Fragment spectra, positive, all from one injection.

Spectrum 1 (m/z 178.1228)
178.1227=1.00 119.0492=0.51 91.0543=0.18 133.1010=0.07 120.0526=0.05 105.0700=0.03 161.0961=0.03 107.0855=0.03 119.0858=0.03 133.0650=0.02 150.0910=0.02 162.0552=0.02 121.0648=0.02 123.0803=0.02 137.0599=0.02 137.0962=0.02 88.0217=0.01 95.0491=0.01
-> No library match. No confident formula. By mass alone: 133.1010 C10H13+, 119.0858 C9H11+, 107.0855 C8H11+, 105.0700 C8H9+, 91.0543 C7H7+. Often a marker: 91.0543 (benzyl or tropylium); isomers are possible. tR 283 s.

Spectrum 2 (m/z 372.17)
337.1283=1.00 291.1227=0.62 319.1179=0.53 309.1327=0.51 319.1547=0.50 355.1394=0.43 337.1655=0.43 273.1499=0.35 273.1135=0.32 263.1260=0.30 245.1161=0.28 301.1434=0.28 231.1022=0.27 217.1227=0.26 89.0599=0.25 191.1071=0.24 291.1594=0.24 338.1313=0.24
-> Probably not a sample metabolite as such: calcium adduct ion, CaC16H30NO6+. tR 289 s.

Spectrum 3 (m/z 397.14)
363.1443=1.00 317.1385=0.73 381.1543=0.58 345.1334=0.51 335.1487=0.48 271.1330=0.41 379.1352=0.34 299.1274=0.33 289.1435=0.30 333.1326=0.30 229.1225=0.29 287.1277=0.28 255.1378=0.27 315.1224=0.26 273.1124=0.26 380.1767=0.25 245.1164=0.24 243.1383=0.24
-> Likely metal adduct ion. tR 289 s.

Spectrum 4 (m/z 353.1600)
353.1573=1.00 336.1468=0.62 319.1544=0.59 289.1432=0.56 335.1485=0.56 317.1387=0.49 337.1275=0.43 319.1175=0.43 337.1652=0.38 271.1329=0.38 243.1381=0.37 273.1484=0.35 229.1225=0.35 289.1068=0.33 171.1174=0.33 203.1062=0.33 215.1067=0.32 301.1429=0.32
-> Probably not a sample metabolite as such: calcium adduct ion, CaC12H29N2O7+. tR 291 s.

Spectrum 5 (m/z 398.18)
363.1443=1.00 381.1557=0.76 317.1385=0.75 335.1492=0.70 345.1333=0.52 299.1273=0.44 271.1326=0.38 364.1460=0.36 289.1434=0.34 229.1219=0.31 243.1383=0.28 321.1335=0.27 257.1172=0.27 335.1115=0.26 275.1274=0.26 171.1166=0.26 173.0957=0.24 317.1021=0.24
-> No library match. No confident formula. By mass alone: 171.1166 C13H15+. tR 291 s.

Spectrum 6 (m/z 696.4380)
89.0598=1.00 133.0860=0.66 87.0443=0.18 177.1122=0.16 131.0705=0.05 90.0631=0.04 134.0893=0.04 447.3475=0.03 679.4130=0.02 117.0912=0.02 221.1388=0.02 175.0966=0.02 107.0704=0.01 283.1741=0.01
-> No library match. No confident formula. By mass alone: 89.0598 C4H9O2+, 87.0443 C4H7O2+. Often a marker: 89.0598 (polyethylene glycol unit); isomers are possible. tR 292 s.

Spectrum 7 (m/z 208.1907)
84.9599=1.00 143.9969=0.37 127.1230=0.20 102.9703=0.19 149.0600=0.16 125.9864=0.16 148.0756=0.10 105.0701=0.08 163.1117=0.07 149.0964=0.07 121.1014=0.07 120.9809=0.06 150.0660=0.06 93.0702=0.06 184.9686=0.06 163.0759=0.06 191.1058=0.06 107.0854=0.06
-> Likely inorganic or metal-containing ion. A better scan would help confirm this. tR 293 s.

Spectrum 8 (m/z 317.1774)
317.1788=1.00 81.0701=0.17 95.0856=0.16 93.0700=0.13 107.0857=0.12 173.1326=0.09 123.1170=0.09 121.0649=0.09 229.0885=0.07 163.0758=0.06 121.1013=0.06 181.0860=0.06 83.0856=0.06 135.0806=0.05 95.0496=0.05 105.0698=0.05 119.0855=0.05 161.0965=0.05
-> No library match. No confident formula. By mass alone: 173.1326 C13H17+, 123.1170 C9H15+, 121.1013 C9H13+, 119.0855 C9H11+, 107.0857 C8H11+, 105.0698 C8H9+, 95.0856 C7H11+, 95.0496 C6H7O+, 93.0700 C7H9+, 83.0856 C6H11+, 81.0701 C6H9+. tR 293 s.

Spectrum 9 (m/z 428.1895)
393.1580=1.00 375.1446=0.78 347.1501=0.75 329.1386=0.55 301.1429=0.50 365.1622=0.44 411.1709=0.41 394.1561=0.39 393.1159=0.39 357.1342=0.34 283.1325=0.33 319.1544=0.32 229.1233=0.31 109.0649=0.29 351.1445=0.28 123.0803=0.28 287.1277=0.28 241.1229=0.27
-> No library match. No confident formula. tR 294 s.

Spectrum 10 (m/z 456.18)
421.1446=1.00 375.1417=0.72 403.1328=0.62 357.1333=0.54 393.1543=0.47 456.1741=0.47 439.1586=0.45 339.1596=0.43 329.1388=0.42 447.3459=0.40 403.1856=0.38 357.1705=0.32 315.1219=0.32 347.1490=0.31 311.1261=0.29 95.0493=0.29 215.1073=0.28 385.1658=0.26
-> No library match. No confident formula. tR 294 s.

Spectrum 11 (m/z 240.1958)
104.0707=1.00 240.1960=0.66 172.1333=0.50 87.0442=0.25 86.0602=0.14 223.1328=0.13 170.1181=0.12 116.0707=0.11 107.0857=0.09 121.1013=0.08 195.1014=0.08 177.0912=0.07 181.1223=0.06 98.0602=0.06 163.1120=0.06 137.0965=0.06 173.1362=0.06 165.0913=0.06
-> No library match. No confident formula. By mass alone: 170.1181 C9H16NO2+, 137.0965 C9H13O+, 121.1013 C9H13+, 116.0707 C5H10NO2+, 107.0857 C8H11+, 104.0707 C4H10NO2+, 87.0442 C4H7O2+, 86.0602 C4H8NO+. tR 295 s.

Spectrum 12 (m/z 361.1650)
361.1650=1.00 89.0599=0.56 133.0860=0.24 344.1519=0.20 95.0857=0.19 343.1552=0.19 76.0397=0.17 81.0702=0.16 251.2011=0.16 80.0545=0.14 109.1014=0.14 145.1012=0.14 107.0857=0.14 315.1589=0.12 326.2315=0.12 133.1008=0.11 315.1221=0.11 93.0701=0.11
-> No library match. No confident formula. By mass alone: 145.1012 C11H13+, 133.1008 C10H13+, 109.1014 C8H13+, 107.0857 C8H11+, 95.0857 C7H11+, 93.0701 C7H9+, 89.0599 C4H9O2+, 81.0702 C6H9+, 76.0397 C2H6NO2+. Often a marker: 89.0599 (polyethylene glycol unit); isomers are possible. tR 297 s.

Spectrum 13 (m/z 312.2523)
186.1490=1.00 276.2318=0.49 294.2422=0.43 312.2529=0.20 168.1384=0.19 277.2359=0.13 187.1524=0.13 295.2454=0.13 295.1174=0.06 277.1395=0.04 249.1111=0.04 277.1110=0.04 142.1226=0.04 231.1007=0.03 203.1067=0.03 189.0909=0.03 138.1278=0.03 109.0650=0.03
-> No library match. No confident formula. tR 298 s.

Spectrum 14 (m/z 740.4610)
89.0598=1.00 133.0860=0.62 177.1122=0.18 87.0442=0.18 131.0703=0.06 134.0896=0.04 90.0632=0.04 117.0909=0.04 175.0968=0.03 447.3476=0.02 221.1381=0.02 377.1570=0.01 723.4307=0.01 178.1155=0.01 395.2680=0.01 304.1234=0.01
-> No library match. No confident formula. By mass alone: 89.0598 C4H9O2+, 87.0442 C4H7O2+. Often a marker: 89.0598 (polyethylene glycol unit); isomers are possible. tR 299 s.

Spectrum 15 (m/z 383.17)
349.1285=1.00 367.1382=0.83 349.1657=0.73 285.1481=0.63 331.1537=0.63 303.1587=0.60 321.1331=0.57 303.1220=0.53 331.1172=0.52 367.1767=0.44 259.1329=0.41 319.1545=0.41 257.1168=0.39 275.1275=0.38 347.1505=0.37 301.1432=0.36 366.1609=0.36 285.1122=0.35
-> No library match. No confident formula. tR 300 s.

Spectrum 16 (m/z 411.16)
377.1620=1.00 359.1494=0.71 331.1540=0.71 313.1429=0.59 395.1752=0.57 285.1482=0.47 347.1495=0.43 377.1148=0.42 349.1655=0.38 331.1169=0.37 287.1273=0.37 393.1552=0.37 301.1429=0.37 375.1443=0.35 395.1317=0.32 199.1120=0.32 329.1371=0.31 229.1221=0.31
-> Probably not a sample metabolite as such: calcium adduct ion, CaC15H33NO7S+. tR 301 s.

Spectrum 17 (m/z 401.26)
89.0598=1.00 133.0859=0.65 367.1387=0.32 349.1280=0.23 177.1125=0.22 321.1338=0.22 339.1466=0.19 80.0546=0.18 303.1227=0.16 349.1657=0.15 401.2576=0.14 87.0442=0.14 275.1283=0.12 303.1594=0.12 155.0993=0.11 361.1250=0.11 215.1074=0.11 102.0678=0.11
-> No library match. No confident formula. By mass alone: 89.0598 C4H9O2+, 87.0442 C4H7O2+. Often a marker: 89.0598 (polyethylene glycol unit); isomers are possible. tR 302 s.

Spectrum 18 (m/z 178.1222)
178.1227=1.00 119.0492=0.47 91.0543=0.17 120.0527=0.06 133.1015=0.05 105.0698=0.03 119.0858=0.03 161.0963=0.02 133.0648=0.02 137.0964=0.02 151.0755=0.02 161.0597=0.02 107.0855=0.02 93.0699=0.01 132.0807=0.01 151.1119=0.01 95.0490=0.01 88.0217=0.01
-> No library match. No confident formula. By mass alone: 133.1015 C10H13+, 119.0858 C9H11+, 105.0698 C8H9+, 91.0543 C7H7+. Often a marker: 91.0543 (benzyl or tropylium); isomers are possible. tR 305 s.

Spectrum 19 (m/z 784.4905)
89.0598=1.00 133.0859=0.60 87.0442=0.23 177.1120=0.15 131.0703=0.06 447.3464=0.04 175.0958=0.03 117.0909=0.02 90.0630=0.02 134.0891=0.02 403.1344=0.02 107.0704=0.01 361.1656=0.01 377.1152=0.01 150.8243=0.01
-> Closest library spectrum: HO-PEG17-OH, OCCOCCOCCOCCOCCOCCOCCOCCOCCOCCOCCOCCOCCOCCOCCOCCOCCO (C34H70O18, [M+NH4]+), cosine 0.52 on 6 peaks; too weak to name it. No confident formula. By mass alone: 89.0598 C4H9O2+, 87.0442 C4H7O2+. Often a marker: 89.0598 (polyethylene glycol unit); isomers are possible. tR 305 s.

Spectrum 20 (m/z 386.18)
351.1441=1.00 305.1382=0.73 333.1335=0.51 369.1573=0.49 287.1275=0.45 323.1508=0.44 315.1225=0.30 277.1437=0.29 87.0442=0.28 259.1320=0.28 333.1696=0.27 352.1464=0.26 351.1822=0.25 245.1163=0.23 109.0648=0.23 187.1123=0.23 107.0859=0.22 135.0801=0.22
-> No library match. No confident formula. By mass alone: 107.0859 C8H11+, 87.0442 C4H7O2+. tR 308 s.

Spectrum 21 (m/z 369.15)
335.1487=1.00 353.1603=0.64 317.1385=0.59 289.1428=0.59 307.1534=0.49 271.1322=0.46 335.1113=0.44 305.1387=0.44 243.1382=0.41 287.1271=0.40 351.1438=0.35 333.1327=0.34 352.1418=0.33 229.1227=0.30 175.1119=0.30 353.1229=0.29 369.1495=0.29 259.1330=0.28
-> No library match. No confident formula. tR 308 s.

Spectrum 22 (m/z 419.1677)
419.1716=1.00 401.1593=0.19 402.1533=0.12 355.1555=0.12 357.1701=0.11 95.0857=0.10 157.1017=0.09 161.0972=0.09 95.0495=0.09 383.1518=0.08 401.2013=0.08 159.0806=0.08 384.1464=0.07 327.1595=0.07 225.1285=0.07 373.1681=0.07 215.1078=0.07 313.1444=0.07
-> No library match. No confident formula. By mass alone: 157.1017 C12H13+, 95.0857 C7H11+, 95.0495 C6H7O+. tR 309 s.

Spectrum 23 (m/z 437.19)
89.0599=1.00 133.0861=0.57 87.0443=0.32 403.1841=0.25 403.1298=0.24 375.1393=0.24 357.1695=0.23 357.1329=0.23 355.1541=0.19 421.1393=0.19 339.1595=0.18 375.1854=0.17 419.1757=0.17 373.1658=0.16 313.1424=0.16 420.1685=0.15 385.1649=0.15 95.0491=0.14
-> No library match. No confident formula. By mass alone: 89.0599 C4H9O2+, 87.0443 C4H7O2+. Often a marker: 89.0599 (polyethylene glycol unit); isomers are possible. tR 310 s.

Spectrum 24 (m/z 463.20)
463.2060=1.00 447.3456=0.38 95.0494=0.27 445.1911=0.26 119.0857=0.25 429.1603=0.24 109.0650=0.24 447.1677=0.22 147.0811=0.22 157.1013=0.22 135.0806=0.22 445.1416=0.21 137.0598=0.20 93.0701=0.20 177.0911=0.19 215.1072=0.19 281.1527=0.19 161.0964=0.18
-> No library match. No confident formula. By mass alone: 157.1013 C12H13+, 119.0857 C9H11+, 95.0494 C6H7O+, 93.0701 C7H9+. tR 310 s.

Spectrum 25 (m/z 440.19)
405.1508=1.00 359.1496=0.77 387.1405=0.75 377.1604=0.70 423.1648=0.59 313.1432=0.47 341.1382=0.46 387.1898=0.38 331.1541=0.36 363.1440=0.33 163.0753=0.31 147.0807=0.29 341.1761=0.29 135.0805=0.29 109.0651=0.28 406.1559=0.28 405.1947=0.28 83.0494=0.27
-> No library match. No confident formula. By mass alone: 109.0651 C7H9O+, 83.0494 C5H7O+. tR 310 s.

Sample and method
Source given for the study: environmental samples
Instrument: Q Exactive
Preparation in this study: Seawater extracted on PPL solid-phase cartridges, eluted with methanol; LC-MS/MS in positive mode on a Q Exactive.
Sample metadata: method: positive mode; material: seawater dissolved organic matter; extract: PPL solid-phase extraction
Project: Marine DOM Hawaii K-Bay Survey
Keywords: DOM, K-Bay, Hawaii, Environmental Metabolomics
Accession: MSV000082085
